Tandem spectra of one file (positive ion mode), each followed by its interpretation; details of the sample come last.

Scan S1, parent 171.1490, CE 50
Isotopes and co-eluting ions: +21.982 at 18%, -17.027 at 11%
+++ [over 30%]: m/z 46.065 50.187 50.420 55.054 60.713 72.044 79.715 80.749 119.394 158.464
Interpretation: Likely formula C9H18N2O ([M+H]+, ion C9H19N2O+). Much of the strong signal is not assigned to this ion. Retention 17.4 min.

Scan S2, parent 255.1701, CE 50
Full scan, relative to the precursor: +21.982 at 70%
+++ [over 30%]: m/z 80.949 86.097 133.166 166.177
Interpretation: The ion is C13H23N2O3+. A better scan would help confirm this. Much of the strong signal is not assigned to this ion. Retention 17.4 min.

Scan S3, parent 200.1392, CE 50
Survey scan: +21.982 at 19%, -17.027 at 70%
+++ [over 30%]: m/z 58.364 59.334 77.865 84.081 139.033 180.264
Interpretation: The ion is C9H18N3O2+. A better scan would help confirm this. Much of the strong signal is not assigned to this ion. Retention 17.4 min.

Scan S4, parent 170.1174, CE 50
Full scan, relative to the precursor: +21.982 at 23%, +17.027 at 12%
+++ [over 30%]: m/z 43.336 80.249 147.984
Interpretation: The ion is C9H16NO2+. A better scan would help confirm this. Much of the strong signal is not assigned to this ion. Retention 17.4 min.

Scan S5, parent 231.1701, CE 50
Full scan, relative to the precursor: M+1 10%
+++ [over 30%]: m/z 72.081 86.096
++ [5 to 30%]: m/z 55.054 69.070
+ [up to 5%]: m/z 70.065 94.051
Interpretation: Tentatively ValylIsoleucine, CCC(C)C(NC(=O)C(N)C(C)C)C(=O)O or a related isomer (C11H22N2O3, [M+H]+). Class: Carboxylic acids and derivatives. (p = 0.55). Retention 17.4 min.
Peak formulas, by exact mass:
55.054 C4H7+
69.070 C5H9+
70.065 C4H8N+
72.081 C4H10N+
86.096 C5H12N+
94.051 C2H8NO3+

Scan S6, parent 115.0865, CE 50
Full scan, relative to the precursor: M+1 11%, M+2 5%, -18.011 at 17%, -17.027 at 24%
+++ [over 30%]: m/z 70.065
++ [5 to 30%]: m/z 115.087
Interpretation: The ion is C5H11N2O+. A better scan would help confirm this. (p = 0.98). Retention 17.4 min.
Peak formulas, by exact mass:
70.065 C4H8N+ loss of CH3NO
115.087 C5H11N2O+ (precursor)
Chance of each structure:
30% Ornithine, NCCCC(N)C(=O)O as [M+H-H2O]+
7% prolinamide, NC(=O)C1CCCN1 as [M+H]+
4% 3-aminopiperidin-2-one, NC1CCCNC1=O as [M+H]+
59% not listed

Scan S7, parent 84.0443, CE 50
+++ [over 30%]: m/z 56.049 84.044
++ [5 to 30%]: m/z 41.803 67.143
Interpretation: The ion is C4H6NO+. A better scan would help confirm this. (p = 0.98) The spectrum may be mixed. Retention 17.4 min.
Peak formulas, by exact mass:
56.049 C3H6N+ loss of CO
84.044 C4H6NO+ (precursor)

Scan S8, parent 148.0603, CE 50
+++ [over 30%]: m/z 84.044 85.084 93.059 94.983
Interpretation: Likely formula C5H9NO4 ([M+H]+, ion C5H10NO4+). Much of the strong signal is not assigned to this ion. The spectrum may be mixed. Retention 17.4 min.

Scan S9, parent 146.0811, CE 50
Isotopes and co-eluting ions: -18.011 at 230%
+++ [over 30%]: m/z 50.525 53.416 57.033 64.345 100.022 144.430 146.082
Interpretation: Best ion formula, uncertain: C6H12NO3+. Much of the strong signal is not assigned to this ion. Retention 17.4 min.

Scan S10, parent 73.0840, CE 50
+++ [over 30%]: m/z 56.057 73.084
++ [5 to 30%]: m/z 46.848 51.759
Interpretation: The ion is C4H10N+. The selected precursor is its M+1 isotope peak. Retention 17.4 min.

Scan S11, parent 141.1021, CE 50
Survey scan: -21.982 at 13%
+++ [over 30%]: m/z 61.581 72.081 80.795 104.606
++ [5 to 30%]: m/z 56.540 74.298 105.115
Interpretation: The ion is C7H13N2O+. A better scan would help confirm this. Much of the strong signal is not assigned to this ion. Retention 17.4 min.

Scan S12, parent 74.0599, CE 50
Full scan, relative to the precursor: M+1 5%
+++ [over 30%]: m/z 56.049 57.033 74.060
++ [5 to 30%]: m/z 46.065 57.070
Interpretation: Likely formula C3H7NO ([M+H]+, ion C3H8NO+). (p = 0.89). Retention 17.4 min.
Peak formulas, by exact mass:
46.065 C2H8N+ loss of CO
56.049 C3H6N+ loss of H2O
57.033 C3H5O+ loss of NH3
74.060 C3H8NO+ (precursor)
Chance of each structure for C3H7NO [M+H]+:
39% Aminoacetone, CC(=O)CN
9% Propanamide, CCC(N)=O
3% 2-aminoprop-2-en-1-ol, C=C(N)CO
49% not listed

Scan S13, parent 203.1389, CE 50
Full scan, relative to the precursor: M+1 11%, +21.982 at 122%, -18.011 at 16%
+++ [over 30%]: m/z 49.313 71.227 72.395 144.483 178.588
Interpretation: The ion is C9H19N2O3+. A better scan would help confirm this. Much of the strong signal is not assigned to this ion. Retention 17.4 min.

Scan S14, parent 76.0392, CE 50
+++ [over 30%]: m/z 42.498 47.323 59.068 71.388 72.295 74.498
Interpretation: Best ion formula, uncertain: C2H6NO2+. A better scan would help confirm this. Much of the strong signal is not assigned to this ion. Retention 17.4 min.

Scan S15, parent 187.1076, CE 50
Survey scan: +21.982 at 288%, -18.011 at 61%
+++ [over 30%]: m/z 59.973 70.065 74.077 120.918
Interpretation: The ion is C8H15N2O3+. A better scan would help confirm this. Much of the strong signal is not assigned to this ion. Retention 17.4 min.

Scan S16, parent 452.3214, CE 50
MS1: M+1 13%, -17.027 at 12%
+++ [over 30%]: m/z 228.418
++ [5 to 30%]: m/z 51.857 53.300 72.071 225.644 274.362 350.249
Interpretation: Best ion formula, uncertain: C22H46NO8+. A better scan would help confirm this. Much of the strong signal is not assigned to this ion. Retention 17.4 min.

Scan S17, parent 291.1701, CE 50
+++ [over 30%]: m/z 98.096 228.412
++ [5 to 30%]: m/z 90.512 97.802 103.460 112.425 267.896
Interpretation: The ion is C16H23N2O3+. A better scan would help confirm this. Much of the strong signal is not assigned to this ion. The spectrum may be mixed. Retention 17.4 min.

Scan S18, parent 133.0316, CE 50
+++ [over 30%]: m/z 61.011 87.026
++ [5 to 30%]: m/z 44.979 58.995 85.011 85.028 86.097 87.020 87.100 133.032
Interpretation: Likely formula C5H8O2S ([M+H]+, ion C5H9O2S+). (p = 0.72) The spectrum may be mixed. Retention 17.4 min.
Peak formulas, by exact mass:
44.979 CHS+ loss of C4H8O2
58.995 C2H3S+ loss of C3H6O2
61.011 C2H5S+ loss of C3H4O2
85.011 C4H5S+ loss of CH4O2
85.028 C4H5O2+ loss of CH4S
87.026 C4H7S+ loss of CH2O2
133.032 C5H9O2S+ (precursor)
Chance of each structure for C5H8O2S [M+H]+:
19% 3-methylsulfanyloxolan-2-one, CSC1CCOC1=O
81% not listed

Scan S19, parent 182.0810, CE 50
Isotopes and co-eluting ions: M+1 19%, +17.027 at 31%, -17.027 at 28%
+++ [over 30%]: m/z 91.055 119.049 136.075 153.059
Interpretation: Likely formula C9H11NO3 ([M+H]+, ion C9H12NO3+). (p = 0.84). Retention 17.4 min.
Peak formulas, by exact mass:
91.055 C7H7+ loss of C2H5NO3
119.049 C8H7O+ loss of CH5NO2
136.075 C8H10NO+ loss of CH2O2
Chance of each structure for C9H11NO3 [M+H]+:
26% 3-Hydroxyphenylalanine, NC(Cc1cccc(O)c1)C(=O)O
5% o-Tyrosine, NC(Cc1ccccc1O)C(=O)O
3% Tyrosine, NC(Cc1ccc(O)cc1)C(=O)O
66% not listed

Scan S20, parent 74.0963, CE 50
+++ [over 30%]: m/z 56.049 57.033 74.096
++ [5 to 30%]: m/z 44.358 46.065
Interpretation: Best ion formula, uncertain: C4H12N+. The spectrum may be mixed. Retention 17.4 min.

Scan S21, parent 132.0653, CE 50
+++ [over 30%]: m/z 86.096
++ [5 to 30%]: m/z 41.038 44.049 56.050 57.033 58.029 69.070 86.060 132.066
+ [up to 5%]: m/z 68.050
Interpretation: The ion is C5H10NO3+. Much of the strong signal is not assigned to this ion. The spectrum may be mixed. Retention 17.4 min.

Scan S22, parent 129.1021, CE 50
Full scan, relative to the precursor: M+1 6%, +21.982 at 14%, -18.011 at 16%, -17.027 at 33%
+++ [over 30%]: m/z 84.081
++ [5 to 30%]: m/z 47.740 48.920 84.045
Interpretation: Likely formula C6H12N2O ([M+H]+, ion C6H13N2O+). (p = 0.79). Retention 17.4 min.
Peak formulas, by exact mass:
84.045 C4H6NO+ loss of C2H7N
84.081 C5H10N+ loss of CH3NO
Chance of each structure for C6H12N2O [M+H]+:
25% NC1CCCCNC1=O
75% not listed

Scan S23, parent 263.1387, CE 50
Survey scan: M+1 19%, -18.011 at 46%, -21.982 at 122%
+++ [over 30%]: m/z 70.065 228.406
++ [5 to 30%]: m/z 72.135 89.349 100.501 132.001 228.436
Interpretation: Likely formula C14H18N2O3 ([M+H]+, ion C14H19N2O3+). A better scan would help confirm this. (p = 0.91). Retention 17.4 min.
Peak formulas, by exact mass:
70.065 C4H8N+
Chance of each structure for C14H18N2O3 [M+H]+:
29% Prolylyphenylalanine, O=C(O)C(Cc1ccccc1)NC(=O)C1CCCN1
71% not listed

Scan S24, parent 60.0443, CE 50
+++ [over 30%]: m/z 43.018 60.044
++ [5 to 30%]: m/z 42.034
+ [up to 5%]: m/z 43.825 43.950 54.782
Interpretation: Tentatively Acetamide, CC(N)=O or a related isomer (C2H5NO, [M+H]+). Class: Carboximidic acids and derivatives. (p = 0.52). Retention 17.4 min.
Peak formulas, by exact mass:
42.034 C2H4N+ loss of H2O
43.018 C2H3O+ loss of NH3
60.044 C2H6NO+ (precursor)
Chance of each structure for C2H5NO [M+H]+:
48% Acetamide, CC(N)=O
52% not listed

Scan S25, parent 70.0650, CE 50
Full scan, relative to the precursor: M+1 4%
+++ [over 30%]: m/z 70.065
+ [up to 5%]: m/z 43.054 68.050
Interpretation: The ion is C4H8N+. (p = 0.99). Retention 17.4 min.
Peak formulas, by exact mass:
43.054 C3H7+ loss of HCN
70.065 C4H8N+ (precursor)

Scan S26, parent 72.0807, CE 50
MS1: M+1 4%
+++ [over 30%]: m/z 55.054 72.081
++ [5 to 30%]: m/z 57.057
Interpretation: The ion is C4H10N+. May be an in-source fragment. (p = 1.00). Retention 17.4 min.
Peak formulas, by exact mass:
55.054 C4H7+ loss of NH3
72.081 C4H10N+ (precursor)

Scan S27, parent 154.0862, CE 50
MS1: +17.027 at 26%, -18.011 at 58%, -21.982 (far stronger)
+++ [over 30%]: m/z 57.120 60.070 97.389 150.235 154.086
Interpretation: The ion is C8H12NO2+. A better scan would help confirm this. Much of the strong signal is not assigned to this ion. Retention 17.4 min.

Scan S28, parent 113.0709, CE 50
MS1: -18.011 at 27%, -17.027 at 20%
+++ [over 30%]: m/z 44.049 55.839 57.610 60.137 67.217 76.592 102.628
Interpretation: The ion is C5H9N2O+. A better scan would help confirm this. Much of the strong signal is not assigned to this ion. Retention 17.4 min.

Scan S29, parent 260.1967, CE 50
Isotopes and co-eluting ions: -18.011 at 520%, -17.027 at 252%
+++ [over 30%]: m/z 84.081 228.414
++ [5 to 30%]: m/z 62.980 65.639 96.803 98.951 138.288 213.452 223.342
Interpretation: The ion is C12H26N3O3+. A better scan would help confirm this. Much of the strong signal is not assigned to this ion. Retention 17.4 min.

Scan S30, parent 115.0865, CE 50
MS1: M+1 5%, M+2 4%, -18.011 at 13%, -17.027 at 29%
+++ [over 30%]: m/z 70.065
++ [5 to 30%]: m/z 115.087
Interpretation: The ion is C5H11N2O+. Class: Carboxylic acids and derivatives. A better scan would help confirm this. (p = 0.98). Retention 17.4 min.
Peak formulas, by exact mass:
70.065 C4H8N+ loss of CH3NO
115.087 C5H11N2O+ (precursor)
Chance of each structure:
30% Ornithine, NCCCC(N)C(=O)O as [M+H-H2O]+
8% prolinamide, NC(=O)C1CCCN1 as [M+H]+
4% 3-aminopiperidin-2-one, NC1CCCNC1=O as [M+H]+
58% not listed

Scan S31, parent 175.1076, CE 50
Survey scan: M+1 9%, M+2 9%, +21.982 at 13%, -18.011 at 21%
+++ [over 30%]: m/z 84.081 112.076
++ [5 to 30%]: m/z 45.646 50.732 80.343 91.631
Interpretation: The ion is C7H15N2O3+. (p = 0.99). Retention 17.4 min.
Peak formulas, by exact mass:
84.081 C5H10N+ loss of C2H5NO3
112.076 C6H10NO+ loss of CH5NO2
Chance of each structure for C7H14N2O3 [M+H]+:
12% N-epsilon-Formyl-L-lysine, NC(CCCCNC=O)C(=O)O
88% not listed

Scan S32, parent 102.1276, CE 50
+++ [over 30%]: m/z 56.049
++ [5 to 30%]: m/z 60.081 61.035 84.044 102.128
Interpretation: Likely formula C6H15N ([M+H]+, ion C6H16N+). The spectrum may be mixed. Retention 17.4 min.

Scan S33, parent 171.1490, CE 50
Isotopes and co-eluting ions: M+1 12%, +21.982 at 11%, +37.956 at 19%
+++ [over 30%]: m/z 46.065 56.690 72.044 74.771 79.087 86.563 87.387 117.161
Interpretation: Likely formula C9H18N2O ([M+H]+, ion C9H19N2O+). Much of the strong signal is not assigned to this ion. Retention 17.4 min.

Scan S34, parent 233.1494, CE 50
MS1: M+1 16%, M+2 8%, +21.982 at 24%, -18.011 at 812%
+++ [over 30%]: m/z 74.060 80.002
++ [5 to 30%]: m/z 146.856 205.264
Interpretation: Best ion formula, uncertain: C10H21N2O4+. Class: Carboxylic acids and derivatives. (p = 0.70). Retention 17.4 min.
Peak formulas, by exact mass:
74.060 C3H8NO+

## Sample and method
Sample origin: Escherichia coli
Mass spectrometer: Thermo Orbitrap Exploris 240
Time: 4 h
Material: culture supernatant
Dose: 4x MIC
Strain: clinical isolate
Data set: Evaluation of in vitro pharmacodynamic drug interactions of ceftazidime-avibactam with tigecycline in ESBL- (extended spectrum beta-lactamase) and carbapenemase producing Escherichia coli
